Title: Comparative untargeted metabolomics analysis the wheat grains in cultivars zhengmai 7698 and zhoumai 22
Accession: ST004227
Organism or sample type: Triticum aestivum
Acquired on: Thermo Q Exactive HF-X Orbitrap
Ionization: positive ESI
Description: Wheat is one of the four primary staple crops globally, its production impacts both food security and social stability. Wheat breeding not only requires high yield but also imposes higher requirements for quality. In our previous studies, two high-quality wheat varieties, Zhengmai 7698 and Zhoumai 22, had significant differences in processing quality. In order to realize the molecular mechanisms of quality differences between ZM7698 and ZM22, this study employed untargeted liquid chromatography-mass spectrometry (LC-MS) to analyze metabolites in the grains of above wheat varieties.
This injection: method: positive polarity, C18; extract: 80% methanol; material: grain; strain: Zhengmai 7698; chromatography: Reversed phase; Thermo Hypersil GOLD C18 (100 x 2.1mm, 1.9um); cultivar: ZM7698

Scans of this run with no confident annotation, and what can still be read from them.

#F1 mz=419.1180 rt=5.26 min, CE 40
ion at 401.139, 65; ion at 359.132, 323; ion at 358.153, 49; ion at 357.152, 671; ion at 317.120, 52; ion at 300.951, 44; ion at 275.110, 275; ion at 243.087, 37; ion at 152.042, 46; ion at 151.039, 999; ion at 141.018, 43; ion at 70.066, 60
Ion C17H23O12+, likely [M+H]+ of C17H22O12; structure open. The spectrum may be mixed.

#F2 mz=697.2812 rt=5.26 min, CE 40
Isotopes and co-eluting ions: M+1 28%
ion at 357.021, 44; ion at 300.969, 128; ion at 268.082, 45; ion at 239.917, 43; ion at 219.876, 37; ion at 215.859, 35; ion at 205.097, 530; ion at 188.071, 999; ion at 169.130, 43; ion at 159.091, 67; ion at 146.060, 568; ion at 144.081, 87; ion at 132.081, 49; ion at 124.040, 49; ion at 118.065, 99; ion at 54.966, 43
Candidate ion formulas, none certain: C32H45N2O15+ (score 0.65, explains 82%). If right, neutral C32H41NO15, [M+NH4]+. Assuming C32H45N2O15+: main product ions: 300.969 C6H5O14+, 268.082 C12H14NO6+, 205.097 C11H13N2O2+, 188.071 C11H10NO2+, 159.091 C10H11N2+, 146.060 C9H8NO+, 144.081 C10H10N+, 132.081 C9H10N+, 124.040 C6H6NO2+, 118.065 C8H8N+. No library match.

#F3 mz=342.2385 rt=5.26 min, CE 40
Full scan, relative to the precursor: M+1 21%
ion at 342.239, 999 precursor; ion at 300.971, 21; ion at 297.098, 27; ion at 283.165, 92 C14H23N2O4+; ion at 279.087, 10; ion at 255.170, 57 C13H23N2O3+; ion at 237.160, 94 C13H21N2O2+; ion at 229.155, 80 C11H21N2O3+; ion at 211.144, 9; ion at 209.165, 57 C12H21N2O+; ion at 206.045, 8; ion at 181.050, 86 C9H9O4+; ion at 178.049, 25; ion at 169.098, 21 C8H13N2O2+; ion at 168.103, 12 C9H14NO2+; ion at 168.089, 55 C8H12N2O2+•; ion at 167.155, 11 C10H19N2+; ion at 165.140, 8; ion at 163.097, 14 C7H15O4+; ion at 158.118, 12 C8H16NO2+; ion at 153.103, 8; ion at 152.071, 26 C8H10NO2+; ion at 151.039, 9; ion at 142.086, 131 C7H12NO2+; ion at 124.076, 109 C7H10NO+; ion at 117.091, 52 C6H13O2+; ion at 112.112, 85 C7H14N+; ion at 110.071, 22 C5H8N3+; ion at 96.081, 85 C6H10N+; ion at 95.061, 9; ion at 86.097, 11 C5H12N+; ion at 85.029, 12 C4H5O2+; ion at 70.066, 256 C4H8N+; ion at 69.070, 10 C5H9+; ion at 60.082, 18 C3H10N+; ion at 58.066, 17 C3H8N+
Best ion formula, uncertain: C17H32N3O4+.

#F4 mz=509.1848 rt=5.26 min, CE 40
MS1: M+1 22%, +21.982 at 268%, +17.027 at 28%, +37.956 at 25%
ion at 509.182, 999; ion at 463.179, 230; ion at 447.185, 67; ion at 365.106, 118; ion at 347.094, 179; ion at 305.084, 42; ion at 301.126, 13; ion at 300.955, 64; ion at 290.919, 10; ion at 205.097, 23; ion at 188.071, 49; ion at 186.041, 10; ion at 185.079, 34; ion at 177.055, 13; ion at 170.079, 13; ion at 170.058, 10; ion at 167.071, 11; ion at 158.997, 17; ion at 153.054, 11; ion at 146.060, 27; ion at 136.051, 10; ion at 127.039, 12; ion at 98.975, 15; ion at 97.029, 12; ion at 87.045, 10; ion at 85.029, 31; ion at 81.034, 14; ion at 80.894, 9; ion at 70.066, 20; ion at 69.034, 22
Losses from the precursor: CH2O2 to 463.179, C12H20O10 to 185.079. Low-mass fragments fit 97.029 C5H5O2+, 85.029 C4H5O2+, 81.034 C5H5O+, 70.066 C4H8N+, 69.034 C4H5O+. Candidate ion formulas, none certain: C26H29N4O5S+ (score 0.24, explains 88%). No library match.

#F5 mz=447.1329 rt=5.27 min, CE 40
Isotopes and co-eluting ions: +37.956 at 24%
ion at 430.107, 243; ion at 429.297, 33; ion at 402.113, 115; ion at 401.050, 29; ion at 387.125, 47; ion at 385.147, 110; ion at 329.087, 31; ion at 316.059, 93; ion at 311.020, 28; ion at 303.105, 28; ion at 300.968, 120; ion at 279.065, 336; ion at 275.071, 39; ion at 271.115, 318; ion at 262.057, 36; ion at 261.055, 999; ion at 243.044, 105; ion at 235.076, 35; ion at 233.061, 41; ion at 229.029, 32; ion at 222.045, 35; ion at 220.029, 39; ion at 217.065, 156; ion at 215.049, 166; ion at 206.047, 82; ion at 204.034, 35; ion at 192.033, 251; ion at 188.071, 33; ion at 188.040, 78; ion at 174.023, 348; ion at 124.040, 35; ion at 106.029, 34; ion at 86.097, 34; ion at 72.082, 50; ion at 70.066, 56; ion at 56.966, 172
Losses from the precursor: NH3 to 430.107, CH3NO to 402.113. Candidate ion formulas, none certain: C20H23N4O6S+ (score 0.85, explains 91%). Assuming C20H23N4O6S+: assigned ions: 430.107 C20H20N3O6S+, 402.113 C19H20N3O5S+, 316.059 C11H14N3O6S+, 271.115 C17H19OS+, 192.033 C6H10NO4S+, 174.023 C6H8NO3S+, 72.082 C4H10N+, 70.066 C4H8N+. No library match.

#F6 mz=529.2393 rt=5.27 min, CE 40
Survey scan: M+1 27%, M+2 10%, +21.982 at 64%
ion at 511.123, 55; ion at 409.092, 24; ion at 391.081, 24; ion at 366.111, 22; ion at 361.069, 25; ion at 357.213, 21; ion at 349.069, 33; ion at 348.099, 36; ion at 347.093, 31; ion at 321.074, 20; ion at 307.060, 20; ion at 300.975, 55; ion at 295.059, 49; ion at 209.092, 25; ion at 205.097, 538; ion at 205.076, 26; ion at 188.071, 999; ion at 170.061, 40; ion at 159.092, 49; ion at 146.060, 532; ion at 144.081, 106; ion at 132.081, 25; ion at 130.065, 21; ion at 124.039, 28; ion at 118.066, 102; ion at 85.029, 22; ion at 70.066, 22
Low-mass fragments fit 144.081 C10H10N+, 118.066 C8H8N+. Formula: undetermined. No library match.

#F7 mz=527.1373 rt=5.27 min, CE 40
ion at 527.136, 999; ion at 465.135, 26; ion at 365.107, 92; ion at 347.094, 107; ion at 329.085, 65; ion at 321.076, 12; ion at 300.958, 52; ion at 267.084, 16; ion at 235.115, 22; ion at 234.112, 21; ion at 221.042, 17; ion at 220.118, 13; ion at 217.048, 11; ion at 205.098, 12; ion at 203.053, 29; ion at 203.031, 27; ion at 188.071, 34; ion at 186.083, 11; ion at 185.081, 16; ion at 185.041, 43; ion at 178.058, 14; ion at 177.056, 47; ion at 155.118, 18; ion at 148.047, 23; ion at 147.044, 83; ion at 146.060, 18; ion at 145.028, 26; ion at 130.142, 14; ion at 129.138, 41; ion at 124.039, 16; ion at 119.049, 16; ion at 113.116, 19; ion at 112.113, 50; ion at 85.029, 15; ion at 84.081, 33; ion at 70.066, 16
Losses from the precursor: C12H20O10 to 203.031. Low-mass fragments fit 129.138 C7H17N2+, 112.113 C7H14N+, 85.029 C4H5O2+, 84.081 C5H10N+, 70.066 C4H8N+. Often a marker: 84.081 (lysine or pipecolate immonium); isomers are possible. Formula: undetermined. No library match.

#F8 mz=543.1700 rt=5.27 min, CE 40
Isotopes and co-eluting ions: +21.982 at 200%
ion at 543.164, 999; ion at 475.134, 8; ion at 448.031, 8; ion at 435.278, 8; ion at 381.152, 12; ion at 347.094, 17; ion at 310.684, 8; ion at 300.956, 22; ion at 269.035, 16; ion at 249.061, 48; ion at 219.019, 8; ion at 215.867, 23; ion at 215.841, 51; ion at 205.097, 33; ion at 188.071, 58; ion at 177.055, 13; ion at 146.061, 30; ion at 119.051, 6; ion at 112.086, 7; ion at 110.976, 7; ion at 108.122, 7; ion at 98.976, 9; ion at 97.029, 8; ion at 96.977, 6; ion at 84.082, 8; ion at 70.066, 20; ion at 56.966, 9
Low-mass fragments fit 112.086 C5H10N3+, 97.029 C5H5O2+, 70.066 C4H8N+. Often a marker: 70.066 (proline immonium); isomers are possible. Formula: undetermined. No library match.

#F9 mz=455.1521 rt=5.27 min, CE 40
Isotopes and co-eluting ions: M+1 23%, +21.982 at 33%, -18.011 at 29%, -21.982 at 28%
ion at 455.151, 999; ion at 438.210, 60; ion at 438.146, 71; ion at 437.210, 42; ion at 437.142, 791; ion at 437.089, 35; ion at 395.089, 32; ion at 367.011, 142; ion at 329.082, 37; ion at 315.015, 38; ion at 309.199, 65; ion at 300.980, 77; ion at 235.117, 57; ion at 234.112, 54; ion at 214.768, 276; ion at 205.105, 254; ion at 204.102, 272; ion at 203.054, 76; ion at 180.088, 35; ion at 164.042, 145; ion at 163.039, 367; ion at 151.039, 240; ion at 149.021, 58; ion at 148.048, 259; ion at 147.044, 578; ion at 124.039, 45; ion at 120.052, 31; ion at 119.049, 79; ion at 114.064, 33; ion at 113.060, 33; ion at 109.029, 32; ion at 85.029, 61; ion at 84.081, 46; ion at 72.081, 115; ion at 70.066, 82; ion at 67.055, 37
Losses from the precursor: H2O to 437.142. Low-mass fragments fit 85.029 C4H5O2+, 84.081 C5H10N+, 72.081 C4H10N+, 70.066 C4H8N+. Formula: undetermined. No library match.

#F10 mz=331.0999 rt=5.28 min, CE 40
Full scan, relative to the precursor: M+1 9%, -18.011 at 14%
ion at 331.099, 999 precursor; ion at 316.090, 8; ion at 313.126, 9; ion at 300.980, 15; ion at 288.115, 7; ion at 287.110, 96 C11H20NaO7+; ion at 277.107, 6; ion at 271.099, 8; ion at 271.043, 11 C9H12NaO8+; ion at 260.118, 10; ion at 245.100, 15 C9H18NaO6+; ion at 227.090, 5 C9H16NaO5+; ion at 227.052, 7; ion at 213.918, 7; ion at 213.893, 77; ion at 188.072, 7; ion at 177.055, 13 C10H9O3+; ion at 170.058, 5; ion at 167.070, 7 C9H11O3+; ion at 153.055, 6 C8H9O3+; ion at 151.039, 10 C8H7O3+; ion at 146.060, 6; ion at 140.071, 5; ion at 137.060, 5 C8H9O2+; ion at 135.044, 7 C8H7O2+; ion at 131.050, 6 C9H7O+; ion at 130.065, 20; ion at 129.054, 7 C6H9O3+; ion at 91.054, 5 C7H7+; ion at 85.029, 23 C4H5O2+; ion at 72.081, 9; ion at 71.050, 14 C4H7O+; ion at 69.034, 17 C4H5O+
Best ion formula, uncertain: C12H20NaO9+. May be an in-source fragment.

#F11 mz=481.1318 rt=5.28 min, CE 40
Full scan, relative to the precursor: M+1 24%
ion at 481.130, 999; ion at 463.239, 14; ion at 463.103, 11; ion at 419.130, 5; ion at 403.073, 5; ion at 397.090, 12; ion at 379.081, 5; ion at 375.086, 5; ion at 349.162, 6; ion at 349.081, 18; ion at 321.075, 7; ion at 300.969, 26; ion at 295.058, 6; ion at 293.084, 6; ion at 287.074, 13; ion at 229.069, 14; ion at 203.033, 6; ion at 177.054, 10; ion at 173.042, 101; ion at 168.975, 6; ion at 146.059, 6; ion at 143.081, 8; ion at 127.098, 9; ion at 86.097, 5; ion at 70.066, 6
Low-mass fragments fit 127.098 C5H11N4+, 86.097 C5H12N+, 70.066 C4H8N+. Formula: undetermined. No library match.

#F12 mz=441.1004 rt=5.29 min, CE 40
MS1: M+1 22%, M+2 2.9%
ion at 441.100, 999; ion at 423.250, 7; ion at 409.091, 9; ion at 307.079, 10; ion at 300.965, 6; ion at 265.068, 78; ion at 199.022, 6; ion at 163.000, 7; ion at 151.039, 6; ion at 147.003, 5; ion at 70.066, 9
Losses from the precursor: C6H8O6 to 265.068. Low-mass fragments fit 70.066 C4H8N+. Formula: undetermined. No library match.

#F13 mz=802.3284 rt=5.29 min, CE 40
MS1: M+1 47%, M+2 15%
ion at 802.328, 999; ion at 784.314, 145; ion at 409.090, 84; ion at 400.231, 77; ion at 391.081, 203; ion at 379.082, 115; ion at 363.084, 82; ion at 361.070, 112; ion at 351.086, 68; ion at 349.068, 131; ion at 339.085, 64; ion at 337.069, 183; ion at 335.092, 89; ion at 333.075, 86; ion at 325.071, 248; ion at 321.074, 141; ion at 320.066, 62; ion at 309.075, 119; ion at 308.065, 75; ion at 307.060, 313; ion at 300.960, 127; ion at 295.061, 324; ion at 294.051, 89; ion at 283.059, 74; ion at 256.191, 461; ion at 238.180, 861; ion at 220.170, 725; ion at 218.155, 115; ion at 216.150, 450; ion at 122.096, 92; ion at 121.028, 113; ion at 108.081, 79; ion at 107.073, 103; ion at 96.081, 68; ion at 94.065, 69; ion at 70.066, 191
Low-mass fragments fit 122.096 C8H12N+, 108.081 C7H10N+, 96.081 C6H10N+, 94.065 C6H8N+, 70.066 C4H8N+. Often a marker: 70.066 (proline immonium); isomers are possible. Formula: undetermined. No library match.

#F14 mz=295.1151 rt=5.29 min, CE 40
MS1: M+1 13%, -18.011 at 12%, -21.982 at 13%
ion at 295.115, 125 precursor; ion at 277.119, 22; ion at 213.950, 32; ion at 151.082, 21; ion at 150.077, 999; ion at 136.076, 56 C8H10NO+; ion at 120.081, 27
Best ion formula, uncertain: C11H15N6O4+.
Candidates for C11H14N6O4 [M+H]+, with the chance of each: 17% CNc1ncnc2c1ncn2C1OC(C(=O)O)C(N)C1O; 4% CC(O)C(NC(=O)N(C)c1ncnc2nc[nH]c12)C(=O)O; 79% not listed

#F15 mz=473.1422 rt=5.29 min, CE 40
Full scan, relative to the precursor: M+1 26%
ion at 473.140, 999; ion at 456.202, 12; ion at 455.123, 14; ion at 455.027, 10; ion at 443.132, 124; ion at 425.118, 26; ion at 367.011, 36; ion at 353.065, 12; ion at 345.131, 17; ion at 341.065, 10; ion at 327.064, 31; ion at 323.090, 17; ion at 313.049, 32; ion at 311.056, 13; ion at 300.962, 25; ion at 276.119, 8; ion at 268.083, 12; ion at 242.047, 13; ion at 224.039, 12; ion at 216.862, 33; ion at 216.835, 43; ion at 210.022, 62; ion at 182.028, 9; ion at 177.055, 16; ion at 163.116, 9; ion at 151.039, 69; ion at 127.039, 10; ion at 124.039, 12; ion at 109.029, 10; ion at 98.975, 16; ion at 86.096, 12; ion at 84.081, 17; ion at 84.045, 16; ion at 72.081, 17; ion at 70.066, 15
Losses from the precursor: CH2O to 443.132. Low-mass fragments fit 86.096 C5H12N+, 84.081 C5H10N+, 84.045 C4H6NO+, 72.081 C4H10N+, 70.066 C4H8N+. Formula: undetermined. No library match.

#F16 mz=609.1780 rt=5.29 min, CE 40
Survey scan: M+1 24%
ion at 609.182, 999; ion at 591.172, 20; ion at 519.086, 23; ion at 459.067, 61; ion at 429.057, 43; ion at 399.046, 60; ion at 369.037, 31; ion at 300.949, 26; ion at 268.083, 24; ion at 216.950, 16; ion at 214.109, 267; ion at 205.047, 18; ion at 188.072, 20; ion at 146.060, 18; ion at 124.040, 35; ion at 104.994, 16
Composition C28H33O15+; not identified further. A better scan would help confirm this.
